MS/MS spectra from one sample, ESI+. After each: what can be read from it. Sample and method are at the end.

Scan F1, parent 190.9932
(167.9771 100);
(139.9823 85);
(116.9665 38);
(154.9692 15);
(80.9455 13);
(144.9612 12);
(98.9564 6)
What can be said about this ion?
Reads as inorganic or metal-containing ion. (p = 0.80). Eluted at 5.0 min.

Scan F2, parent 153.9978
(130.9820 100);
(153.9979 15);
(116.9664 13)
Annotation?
Reads as inorganic or metal-containing ion. (p = 0.80). Eluted at 5.0 min.

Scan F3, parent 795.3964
(795.3967 100) (precursor);
(218.8998 17);
(736.3799 13);
(437.2438 11) (C26H33N2O4+);
(704.3604 11) (C44H50NO7+ loss of CH5N3O2);
(339.1703 8) (C20H23N2O3+);
(469.2342 7) (C26H33N2O6+);
(253.1333 6) (C16H17N2O+);
(423.2266 6) (C22H33NO7+•);
(735.3685 6);
(339.3979 5);
(436.2332 5) (C23H34NO7+)
Annotation?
Ion formula probably C45H55N4O9+. (p = 0.59). Eluted at 5.0 min.
Candidates for C45H54N4O9 [M+H]+, with the chance of each: 0.17 CCC12C=CCN3CCC4(c5cc(C6(C(=O)OC)CC7CC(C)CN(CCc8c6[nH]c6ccccc86)C7)c(OC)cc5N(C=O)C4C(O)(C(=O)OC)C1OC(C)=O)C32 | 0.07 CCC1=CC2CC(C(=O)OC)(c3cc4c(cc3OC)N(C)C3C(O)(C(=O)OC)C(OC(C)=O)C5(CC)C=CCN6CCC43C65)c3[nH]c4ccccc4c3C[N+]([O-])(C1)C2 | 0.04 CCC1=CCN2CCC34c5cc(C6(C(=O)OC)CC7CC(C(C)=O)CN(Cc8c6[nH]c6ccccc86)C7)c(OC)cc5N(C)C3C(O)(C(=O)OC)C(OC(C)=O)C1C24 | 0.03 CCC1(O)CC2CC(C(=O)OC)(c3cc4c(cc3OC)NC3C(O)(C(=O)OC)C(OC(C)=O)C5(CC)C=CCN6CCC43C65)n3c4c(c5ccccc53)CCN(C1)C42 | 0.69 none of these

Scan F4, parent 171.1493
(89.0715 100) (C3H9N2O+ loss of C6H10);
(171.1494 89) (precursor);
(72.0451 82) (C3H6NO+ loss of C6H13N);
(148.9772 48);
(83.0861 22) (C6H11+ loss of C3H8N2O);
(130.9664 19);
(89.9402 14);
(142.1467 13);
(107.9509 11);
(100.1124 11) (C6H14N+ loss of C3H5NO);
(55.0550 10) (C4H7+);
(125.9613 9);
(148.0185 5);
(129.9524 5);
(128.9509 5);
(126.9559 4)
Identity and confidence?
C9H19N2O+; most likely C9H18N2O as [M+H]+. No structure assigned. (p = 0.87). Eluted at 5.0 min.
Candidates for C9H18N2O [M+H]+, with the chance of each: 0.49 3-Cyclohexyl-1,1-dimethylurea, CN(C)C(=O)NC1CCCCC1 | 0.51 none of these

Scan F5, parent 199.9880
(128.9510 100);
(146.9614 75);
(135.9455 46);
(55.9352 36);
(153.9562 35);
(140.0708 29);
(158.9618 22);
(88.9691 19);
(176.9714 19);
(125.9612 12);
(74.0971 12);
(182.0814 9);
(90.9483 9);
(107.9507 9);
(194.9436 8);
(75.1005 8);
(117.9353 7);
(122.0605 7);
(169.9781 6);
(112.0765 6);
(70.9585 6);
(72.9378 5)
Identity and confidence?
Reads as inorganic or metal-containing ion. (p = 0.80). Eluted at 5.0 min.

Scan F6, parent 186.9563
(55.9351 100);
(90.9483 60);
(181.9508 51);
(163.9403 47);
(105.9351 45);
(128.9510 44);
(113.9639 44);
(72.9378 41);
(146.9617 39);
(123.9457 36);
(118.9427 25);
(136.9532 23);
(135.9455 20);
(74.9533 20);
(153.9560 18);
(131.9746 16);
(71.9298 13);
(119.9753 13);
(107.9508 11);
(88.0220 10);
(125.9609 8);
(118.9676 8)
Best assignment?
Reads as inorganic or metal-containing ion. (p = 0.80). Eluted at 5.0 min.

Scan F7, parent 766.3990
(766.3986 100) (precursor);
(580.3108 40);
(562.2977 15);
(217.8734 13);
(109.0650 11) (C7H9O+);
(217.8996 11);
(407.2019 11) (C29H27O2+);
(389.1929 10) (C20H30NaO6+);
(89.9139 6);
(405.2351 5);
(88.0762 5) (C4H10NO+);
(93.0976 5);
(438.8182 5);
(303.3147 5);
(706.3743 5);
(461.2141 5) (C23H34NaO8+);
(114.0921 5) (C6H12NO+);
(319.9941 5);
(301.9760 4) (C7H5NNaO11+)
What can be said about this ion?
C37H61NNaO14+; most likely C37H61NO14 as [M+Na]+. No structure assigned. (p = 0.71). Eluted at 5.1 min.
Candidates for C37H61NO14 [M+Na]+, with the chance of each: 0.39 Leucomycin A9, COC1C(O)CC(=O)OC(C)CC=CC=CC(O)C(C)CC(CC=O)C1OC1OC(C)C(OC2CC(C)(O)C(OC(C)=O)C(C)O2)C(N(C)C)C1O | 0.61 none of these

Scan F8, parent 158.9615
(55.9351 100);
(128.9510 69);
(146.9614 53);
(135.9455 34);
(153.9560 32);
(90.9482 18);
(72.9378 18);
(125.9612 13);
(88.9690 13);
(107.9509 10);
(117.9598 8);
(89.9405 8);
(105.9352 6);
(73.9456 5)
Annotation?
Reads as inorganic or metal-containing ion. (p = 0.80). Eluted at 5.1 min.

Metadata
Mass spectrometer: Q Exactive HF
Preparation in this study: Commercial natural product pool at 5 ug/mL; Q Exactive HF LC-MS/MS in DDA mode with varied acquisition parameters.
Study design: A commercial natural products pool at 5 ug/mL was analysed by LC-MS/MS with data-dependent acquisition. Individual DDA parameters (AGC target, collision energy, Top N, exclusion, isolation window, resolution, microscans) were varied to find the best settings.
Run details: dose: 5 ug/mL; material: commercial natural products pool; method: DDA, apex trigger on
Title: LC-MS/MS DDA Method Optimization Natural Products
